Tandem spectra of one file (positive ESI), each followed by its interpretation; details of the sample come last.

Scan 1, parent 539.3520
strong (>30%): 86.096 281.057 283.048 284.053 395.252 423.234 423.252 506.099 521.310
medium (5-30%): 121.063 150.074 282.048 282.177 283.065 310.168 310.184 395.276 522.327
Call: Mass differences fit NH3 to 522.327. Small ions: 86.096 C5H12N+. Often a marker: 86.096 (leucine or isoleucine immonium); isomers are possible. Retention 266 s.

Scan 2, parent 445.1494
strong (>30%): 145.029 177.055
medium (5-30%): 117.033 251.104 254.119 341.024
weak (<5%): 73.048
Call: Tentatively Diferuloyl glycerol, COc1cc(C=CC(=O)OCC(O)COC(=O)C=Cc2ccc(O)c(OC)c2)ccc1O (C23H24O9, [M+H]+). Likely class: Cinnamic acids and derivatives. Retention 250 s.
Peak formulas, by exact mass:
- 177.055 C10H9O3+
- 145.029 C9H5O2+
- 117.033 C8H5O+
Chance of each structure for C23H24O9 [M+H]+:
- Diferuloyl glycerol, COc1cc(C=CC(=O)OCC(O)COC(=O)C=Cc2ccc(O)c(OC)c2)ccc1O: 0.59
- 1,2-diferuloyl-glycerol, COc1cc(C=CC(=O)OCC(CO)OC(=O)C=Cc2ccc(O)c(OC)c2)ccc1O: 0.26
- not listed: 0.15

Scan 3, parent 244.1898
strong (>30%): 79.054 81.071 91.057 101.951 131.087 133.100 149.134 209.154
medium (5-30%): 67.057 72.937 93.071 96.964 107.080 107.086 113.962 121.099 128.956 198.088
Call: Tentative composition C13H26NO3+. Some main peaks are unassigned, so the spectrum may be mixed. Retention 239 s.

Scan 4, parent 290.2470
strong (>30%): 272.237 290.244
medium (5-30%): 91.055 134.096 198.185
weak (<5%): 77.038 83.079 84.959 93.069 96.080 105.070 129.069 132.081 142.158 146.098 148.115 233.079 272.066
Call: Mass differences fit H2O to 272.237. Candidate ion formulas, none certain: C19H32NO+ (score 0.95, explains 63%). The first would be C19H31NO as [M+H]+. If C19H32NO+: fragments: 272.237 C19H30N+, 198.185 C12H24NO+, 134.096 C9H12N+, 105.070 C8H9+, 91.055 C7H7+. Retention 275 s.

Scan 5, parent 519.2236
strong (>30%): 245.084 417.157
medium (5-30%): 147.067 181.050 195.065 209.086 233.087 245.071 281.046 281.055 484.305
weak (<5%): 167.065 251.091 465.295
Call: Tentative composition C28H31N4O6+. Retention 273 s.
Peak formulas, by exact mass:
- 417.157 C23H21N4O4+
- 281.055 C15H9N2O4+
- 245.071 C16H9N2O+
- 233.087 C7H13N4O5+
- 195.065 C10H11O4+
- 147.067 C7H7N4+

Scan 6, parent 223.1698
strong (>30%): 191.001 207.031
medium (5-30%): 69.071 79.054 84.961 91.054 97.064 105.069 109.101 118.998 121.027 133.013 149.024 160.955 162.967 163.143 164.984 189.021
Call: Ion C14H23O2+, likely [M+H]+ of C14H22O2; structure open. Some main peaks are unassigned, so the spectrum may be mixed. Retention 269 s.

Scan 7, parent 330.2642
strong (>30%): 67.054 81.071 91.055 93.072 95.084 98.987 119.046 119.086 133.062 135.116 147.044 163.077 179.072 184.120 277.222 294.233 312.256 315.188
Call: Composition C18H36NO4+; not identified further. Retention 258 s.

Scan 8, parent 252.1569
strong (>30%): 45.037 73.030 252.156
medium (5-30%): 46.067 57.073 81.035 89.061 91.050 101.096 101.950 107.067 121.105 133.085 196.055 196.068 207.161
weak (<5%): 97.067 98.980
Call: Composition C12H23NNaO3+; not identified further. Another ion of the same compound would help confirm this. Some main peaks are unassigned, so the spectrum may be mixed. Retention 265 s.

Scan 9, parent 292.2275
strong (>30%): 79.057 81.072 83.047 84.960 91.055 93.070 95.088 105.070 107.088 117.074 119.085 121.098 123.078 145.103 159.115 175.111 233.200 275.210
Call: Composition C18H30NO2+; not identified further. Some main peaks are unassigned, so the spectrum may be mixed. Retention 269 s.

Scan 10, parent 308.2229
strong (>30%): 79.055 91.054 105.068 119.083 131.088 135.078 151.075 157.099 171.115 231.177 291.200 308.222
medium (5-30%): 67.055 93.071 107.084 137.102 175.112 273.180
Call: Composition C18H30NO3+; not identified further. Some main peaks are unassigned, so the spectrum may be mixed. Retention 266 s.

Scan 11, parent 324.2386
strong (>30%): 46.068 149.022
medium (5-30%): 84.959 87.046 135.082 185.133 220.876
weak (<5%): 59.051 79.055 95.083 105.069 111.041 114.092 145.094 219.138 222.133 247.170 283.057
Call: Tentative composition C15H34NO6+. This spectrum alone may not be enough to confirm it. Some main peaks are unassigned, so the spectrum may be mixed. Retention 253 s.

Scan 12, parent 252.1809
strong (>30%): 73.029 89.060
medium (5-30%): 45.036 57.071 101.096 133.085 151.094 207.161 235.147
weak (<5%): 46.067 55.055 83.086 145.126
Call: Tentatively 2-[2-(2-butoxyethoxy)ethoxy]ethyl formate, CCCCOCCOCCOCCOC=O or a related isomer (C11H22O5, [M+NH4]+). Likely class: Carboxylic acids and derivatives. Retention 249 s.
Peak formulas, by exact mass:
- 133.085 C6H13O3+
- 101.096 C6H13O+
- 89.060 C4H9O2+
- 73.029 C3H5O2+
- 55.055 C4H7+
Chance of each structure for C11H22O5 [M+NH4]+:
- 2-[2-(2-butoxyethoxy)ethoxy]ethyl formate, CCCCOCCOCCOCCOC=O: 0.42
- not listed: 0.58

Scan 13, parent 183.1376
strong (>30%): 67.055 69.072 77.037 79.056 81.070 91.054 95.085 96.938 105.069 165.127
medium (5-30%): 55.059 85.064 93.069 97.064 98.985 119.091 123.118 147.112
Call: Composition C11H19O2+; not identified further. Another ion of the same compound would help confirm this. Retention 243 s.

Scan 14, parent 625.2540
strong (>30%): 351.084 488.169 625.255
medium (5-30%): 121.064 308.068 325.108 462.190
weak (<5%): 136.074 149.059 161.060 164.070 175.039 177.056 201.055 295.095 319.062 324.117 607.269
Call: [M+H]+ of C36H36N2O8; probably Grossamide or its isomer, COc1cc(C2Oc3c(OC)cc(C=CC(=O)NCCc4ccc(O)cc4)cc3C2C(=O)NCCc2ccc(O)cc2)ccc1O or a near isomer. Likely class: 2-arylbenzofuran flavonoids. Retention 267 s.
Peak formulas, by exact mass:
- 625.255 C36H37N2O8+ (precursor)
- 488.169 C28H26NO7+
- 462.190 C27H28NO6+
- 351.084 C15H15N2O8+
- 325.108 C19H17O5+
- 308.068 C18H12O5+•
- 201.055 C12H9O3+
- 177.056 C10H9O3+
- 175.039 C10H7O3+
- 164.070 C9H10NO2+
- 149.059 C9H9O2+
- 121.064 C8H9O+
Chance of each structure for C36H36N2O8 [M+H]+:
- Grossamide or its isomer, COc1cc(C2Oc3c(OC)cc(C=CC(=O)NCCc4ccc(O)cc4)cc3C2C(=O)NCCc2ccc(O)cc2)ccc1O: 0.35
- COc1cc(C=C(C(=O)NCCc2ccc(O)cc2)C(=Cc2ccc(O)c(OC)c2)C(=O)NCCc2ccc(O)cc2)ccc1O: 0.05
- COc1cc(O)cc(C2Oc3c(OC)cc(C=CC(=O)NCCc4ccc(O)cc4)cc3C2C(=O)NCCc2ccc(O)cc2)c1: 0.03
- not listed: 0.57

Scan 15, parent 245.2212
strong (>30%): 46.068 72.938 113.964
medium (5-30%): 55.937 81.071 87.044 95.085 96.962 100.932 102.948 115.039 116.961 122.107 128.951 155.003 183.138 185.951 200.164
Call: Mass differences fit C2H7N to 200.164. Small ions: 87.044 C4H7O2+. Retention 242 s.

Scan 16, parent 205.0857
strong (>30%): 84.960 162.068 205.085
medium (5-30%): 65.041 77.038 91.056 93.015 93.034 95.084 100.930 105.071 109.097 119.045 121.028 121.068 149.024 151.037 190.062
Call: Ion C12H13O3+, likely [M+H]+ of C12H12O3; structure open. Retention 273 s.
Peak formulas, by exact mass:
- 205.085 C12H13O3+ (precursor)
- 190.062 C11H10O3+•
- 162.068 C10H10O2+•
- 149.024 C8H5O3+ (C4H8 lost)
- 121.028 C7H5O2+ (C5H8O lost)
- 105.071 C8H9+
- 93.034 C6H5O+
- 77.038 C6H5+

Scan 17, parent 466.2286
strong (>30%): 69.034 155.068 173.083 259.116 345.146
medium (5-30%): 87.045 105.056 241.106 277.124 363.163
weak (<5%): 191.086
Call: Composition C20H36NO11+; not identified further. This scan alone may not settle the call. Retention 255 s.

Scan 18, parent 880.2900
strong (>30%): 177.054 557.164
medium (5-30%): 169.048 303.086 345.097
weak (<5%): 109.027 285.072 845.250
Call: Tentatively COc1cc(C=CC(=O)OCC2OC(COC(C)=O)(OC3OC(COC(C)=O)C(OC(C)=O)C(O)C3OC(C)=O)C(OC(=O)C=Cc3ccc(O)c(OC)c3)C2O)ccc1O or a related isomer (C40H46O21, [M+NH4]+). Likely class: Carboxylic acids and derivatives. Retention 260 s.
Peak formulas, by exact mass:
- 845.250 C40H45O20+ (H2O + NH3 lost)
- 557.164 C28H29O12+
- 345.097 C18H17O7+
- 303.086 C16H15O6+
- 177.054 C10H9O3+
Chance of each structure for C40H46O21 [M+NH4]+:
- COc1cc(C=CC(=O)OCC2OC(COC(C)=O)(OC3OC(COC(C)=O)C(OC(C)=O)C(O)C3OC(C)=O)C(OC(=O)C=Cc3ccc(O)c(OC)c3)C2O)ccc1O: 0.54
- COc1cc(C=CC(=O)OCC2OC(COC(C)=O)(OC3OC(COC(C)=O)C(O)C(OC(C)=O)C3OC(C)=O)C(OC(=O)C=Cc3ccc(O)c(OC)c3)C2O)ccc1O: 0.17
- COc1cc(C=CC(=O)OCC2OC(COC(C)=O)(OC3OC(COC(C)=O)C(OC(C)=O)C(OC(C)=O)C3O)C(OC(=O)C=Cc3ccc(O)c(OC)c3)C2O)ccc1O: 0.16
- not listed: 0.13

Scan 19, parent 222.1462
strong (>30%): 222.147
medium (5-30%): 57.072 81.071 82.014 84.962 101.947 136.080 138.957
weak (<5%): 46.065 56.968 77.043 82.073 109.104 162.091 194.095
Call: Composition C11H21NNaO2+; not identified further. Another ion of the same compound would help confirm this. Retention 244 s.

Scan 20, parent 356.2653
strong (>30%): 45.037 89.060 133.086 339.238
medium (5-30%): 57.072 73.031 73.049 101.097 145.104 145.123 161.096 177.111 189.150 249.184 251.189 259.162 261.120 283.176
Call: Tentatively CCCCOCCOCCOCCOCCOCCOCCO (C16H34O7, [M+NH4]+). Likely class: Organooxygen compounds. Retention 236 s.
Peak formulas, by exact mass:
- 339.238 C16H35O7+ (NH3 lost)
- 283.176 C12H27O7+ (C4H11N lost)
- 189.150 C10H21O3+
- 161.096 C11H13O+
- 145.123 C8H17O2+
- 133.086 C6H13O3+
- 101.097 C6H13O+
- 89.060 C4H9O2+
Chance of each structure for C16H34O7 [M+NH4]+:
- CCCCOCCOCCOCCOCCOCCOCCO: 0.62
- not listed: 0.38

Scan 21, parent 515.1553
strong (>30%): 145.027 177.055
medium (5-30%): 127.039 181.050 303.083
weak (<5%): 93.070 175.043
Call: Tentative composition C26H27O11+. Retention 235 s.
Peak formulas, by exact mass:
- 181.050 C9H9O4+
- 177.055 C10H9O3+
- 127.039 C6H7O3+
Chance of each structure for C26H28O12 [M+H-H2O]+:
- COc1cc(C=CC(=O)OC2C(O)C(O)C(O)C(OC(=O)C=Cc3ccc(O)c(OC)c3)C2O)ccc1O: 0.09
- COc1cc(C=CC(=O)OC2C(O)C(O)C(OC(=O)C=Cc3ccc(O)c(OC)c3)C(O)C2O)ccc1O: 0.06
- not listed: 0.85

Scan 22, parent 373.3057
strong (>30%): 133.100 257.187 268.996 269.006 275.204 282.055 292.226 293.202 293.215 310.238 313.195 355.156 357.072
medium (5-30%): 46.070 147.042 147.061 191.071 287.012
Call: Unknown. Retention 255 s.

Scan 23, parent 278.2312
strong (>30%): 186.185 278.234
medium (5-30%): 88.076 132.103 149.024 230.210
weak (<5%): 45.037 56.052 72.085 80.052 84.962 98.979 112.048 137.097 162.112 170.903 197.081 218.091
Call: Tentative composition C14H32NO4+. This scan alone may not settle the call. Retention 238 s.

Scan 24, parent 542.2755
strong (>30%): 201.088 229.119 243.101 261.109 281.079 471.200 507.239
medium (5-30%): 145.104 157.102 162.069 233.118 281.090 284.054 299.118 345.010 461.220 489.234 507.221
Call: Composition C30H40NO8+; not identified further. This scan alone may not settle the call. Retention 250 s.
Peak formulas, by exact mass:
- 507.239 C30H35O7+ (H2O + NH3 lost)
- 489.234 C26H35NO8+•
- 471.200 C26H31O8+ (C4H9N lost)
- 284.054 C12H12O8+•
- 281.090 C13H15NO6+•
- 281.079 C17H13O4+
- 243.101 C15H15O3+
- 233.118 C14H17O3+
- 162.069 C10H10O2+•
- 157.102 C12H13+

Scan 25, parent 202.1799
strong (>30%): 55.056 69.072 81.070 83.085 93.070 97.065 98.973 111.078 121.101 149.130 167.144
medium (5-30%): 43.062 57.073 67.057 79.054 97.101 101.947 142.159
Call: Mass differences fit C2H4O2 to 142.159. Small ions: 142.159 C9H20N+, 97.101 C7H13+, 83.085 C6H11+. Retention 239 s.

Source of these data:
Source given for the study: unidentified soil organisms
Instrument: TripleTOF 5600
Method: positive mode, TripleTOF 5600
Material: soil
Project: Nitrogen deposition soil samples
Tags: untargeted soil metabolomics
MassIVE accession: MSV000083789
